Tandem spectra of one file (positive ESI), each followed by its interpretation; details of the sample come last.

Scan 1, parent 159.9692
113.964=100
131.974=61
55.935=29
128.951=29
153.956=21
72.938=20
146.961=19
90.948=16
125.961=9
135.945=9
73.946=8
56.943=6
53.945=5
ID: Likely inorganic or metal-containing ion. Estimated probability 0.80. It comes off at 562 s.

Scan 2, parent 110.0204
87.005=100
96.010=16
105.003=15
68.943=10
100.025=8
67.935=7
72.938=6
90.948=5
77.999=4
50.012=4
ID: Likely magnesium adduct ion: MgC2H4N3O+. Estimated probability 0.92. It comes off at 568 s.

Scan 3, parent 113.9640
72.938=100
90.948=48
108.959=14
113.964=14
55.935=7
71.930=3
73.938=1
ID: Likely inorganic or metal-containing ion. Estimated probability 0.80. It comes off at 571 s.

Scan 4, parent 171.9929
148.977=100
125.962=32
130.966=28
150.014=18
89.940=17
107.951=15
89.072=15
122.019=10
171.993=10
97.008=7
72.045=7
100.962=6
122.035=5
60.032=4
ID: Likely inorganic or metal-containing ion. Estimated probability 0.80. It comes off at 583 s.

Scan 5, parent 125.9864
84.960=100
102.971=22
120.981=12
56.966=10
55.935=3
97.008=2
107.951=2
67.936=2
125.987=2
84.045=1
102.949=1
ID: Likely calcium adduct ion: CaC3H4NO2+. Estimated probability 0.65. It comes off at 586 s.

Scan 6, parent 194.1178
194.118=100 (C11H16NO2+ (precursor))
135.044=58 (C8H7O2+)
58.066=17 (C3H8N+)
116.968=4
107.049=3 (C7H7O+)
136.048=2
84.960=1
59.074=1
66.071=1
72.071=1
ID: Tentatively (4-carboxyphenyl)methyl-trimethylazanium, C[N+](C)(C)Cc1ccc(C(=O)O)cc1 or a related isomer (C11H16NO2, [M]+). Estimated probability 0.52. It comes off at 591 s.
Chance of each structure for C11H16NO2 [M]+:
- (4-carboxyphenyl)methyl-trimethylazanium, C[N+](C)(C)Cc1ccc(C(=O)O)cc1, p=35%
- (3-carboxyphenyl)methyl-trimethylazanium, C[N+](C)(C)Cc1cccc(C(=O)O)c1, p=6%
- other, p=59%

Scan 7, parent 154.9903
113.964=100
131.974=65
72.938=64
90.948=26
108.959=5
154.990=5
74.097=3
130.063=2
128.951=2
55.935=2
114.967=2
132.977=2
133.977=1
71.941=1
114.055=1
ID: Likely inorganic or metal-containing ion. Estimated probability 0.80. It comes off at 593 s.

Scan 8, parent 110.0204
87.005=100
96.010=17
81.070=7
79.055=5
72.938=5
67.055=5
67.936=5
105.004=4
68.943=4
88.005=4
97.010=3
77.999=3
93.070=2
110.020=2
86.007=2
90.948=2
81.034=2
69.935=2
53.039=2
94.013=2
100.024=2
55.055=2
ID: Likely magnesium adduct ion: MgC2H4N3O+. A better scan would help confirm this. Estimated probability 0.90. It comes off at 598 s.

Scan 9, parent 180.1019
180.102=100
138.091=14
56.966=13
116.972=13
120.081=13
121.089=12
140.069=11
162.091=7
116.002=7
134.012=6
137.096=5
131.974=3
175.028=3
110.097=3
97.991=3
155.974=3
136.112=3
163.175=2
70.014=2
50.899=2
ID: The ion is C10H14NO2+. It comes off at 605 s.

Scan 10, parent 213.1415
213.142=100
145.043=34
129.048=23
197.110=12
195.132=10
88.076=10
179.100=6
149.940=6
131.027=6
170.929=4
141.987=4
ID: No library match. No formula scored well. Mass differences fit H2O to 195.132. It comes off at 606 s.

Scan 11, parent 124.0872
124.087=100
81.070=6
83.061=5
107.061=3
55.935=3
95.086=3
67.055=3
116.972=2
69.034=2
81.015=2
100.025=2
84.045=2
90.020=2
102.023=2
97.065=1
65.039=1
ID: Tentative composition C6H10N3+. A better scan would help confirm this. It comes off at 609 s.

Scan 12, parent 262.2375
262.238=100 (C14H32NO3+ (precursor))
214.216=35 (C13H28NO+)
122.081=7 (C4H12NO3+)
88.076=6 (C4H10NO+)
74.061=5 (C3H8NO+)
58.066=5 (C3H8N+)
56.050=4 (C3H6N+)
64.978=4
210.767=4
245.759=3
58.072=3
ID: Tentatively N,N-bis(2-hydroxyethyl)decan-1-amine oxide, CCCCCCCCCC[N+]([O-])(CCO)CCO or a related isomer (C14H31NO3, [M+H]+). Estimated probability 0.51. It comes off at 612 s.
Chance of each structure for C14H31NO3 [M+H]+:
- N,N-bis(2-hydroxyethyl)decan-1-amine oxide, CCCCCCCCCC[N+]([O-])(CCO)CCO, p=40%
- other, p=60%

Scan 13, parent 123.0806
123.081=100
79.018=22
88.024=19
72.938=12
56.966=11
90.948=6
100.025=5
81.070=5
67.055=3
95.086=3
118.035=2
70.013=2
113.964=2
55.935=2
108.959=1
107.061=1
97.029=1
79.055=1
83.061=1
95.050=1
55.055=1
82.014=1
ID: C8H11O+; most likely C8H10O as [M+H]+. No structure assigned. It comes off at 613 s.

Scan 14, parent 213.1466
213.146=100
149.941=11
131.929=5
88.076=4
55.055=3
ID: Likely inorganic or metal-containing ion. A better scan would help confirm this. Estimated probability 0.78. It comes off at 615 s.

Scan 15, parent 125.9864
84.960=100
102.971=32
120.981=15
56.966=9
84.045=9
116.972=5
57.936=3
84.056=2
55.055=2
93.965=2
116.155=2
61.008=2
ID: Likely calcium adduct ion: CaC3H4NO2+. Estimated probability 0.65. It comes off at 616 s.

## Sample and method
Organism listed for the study: Rattus norvegicus
Mass spectrometer: Q Exactive
Method: wash method
Dataset: ONR Primary - Stool and Plasma
Accession: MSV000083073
